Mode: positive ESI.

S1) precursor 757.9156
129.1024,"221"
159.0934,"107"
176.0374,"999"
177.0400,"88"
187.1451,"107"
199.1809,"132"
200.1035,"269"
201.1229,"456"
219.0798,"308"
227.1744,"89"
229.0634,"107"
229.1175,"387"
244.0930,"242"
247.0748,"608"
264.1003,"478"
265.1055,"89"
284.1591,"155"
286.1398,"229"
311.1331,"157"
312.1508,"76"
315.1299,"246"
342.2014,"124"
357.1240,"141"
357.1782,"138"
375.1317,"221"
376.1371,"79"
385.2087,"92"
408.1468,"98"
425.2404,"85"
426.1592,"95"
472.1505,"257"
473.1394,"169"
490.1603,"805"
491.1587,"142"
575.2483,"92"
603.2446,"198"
Low-mass fragments fit 129.1024 C6H13N2O+. Elutes at 6.7 min.

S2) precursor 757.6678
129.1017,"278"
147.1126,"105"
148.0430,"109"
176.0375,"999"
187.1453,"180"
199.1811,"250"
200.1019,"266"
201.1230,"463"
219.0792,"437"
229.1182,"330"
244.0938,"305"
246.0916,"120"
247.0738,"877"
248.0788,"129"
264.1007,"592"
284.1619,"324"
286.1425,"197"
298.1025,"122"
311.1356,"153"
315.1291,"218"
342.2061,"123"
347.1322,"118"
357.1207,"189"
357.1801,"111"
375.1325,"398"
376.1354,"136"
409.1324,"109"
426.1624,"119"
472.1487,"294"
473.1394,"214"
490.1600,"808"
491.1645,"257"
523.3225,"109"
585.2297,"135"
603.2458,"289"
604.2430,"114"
Low-mass fragments fit 147.1126 C6H15N2O2+. Elutes at 6.8 min.

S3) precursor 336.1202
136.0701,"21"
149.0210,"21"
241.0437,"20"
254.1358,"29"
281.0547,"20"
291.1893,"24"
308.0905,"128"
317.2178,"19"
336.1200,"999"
Tentative composition C18H19NNaO4+. Confidence 0.69. Elutes at 7.8 min.
Peak assignments: 149.0210 C6H6NaO3+ | 308.0905 C16H15NNaO4+ | 336.1200 C18H19NNaO4+ (precursor)

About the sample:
Acquired on: maXis
Run type: blank
Method: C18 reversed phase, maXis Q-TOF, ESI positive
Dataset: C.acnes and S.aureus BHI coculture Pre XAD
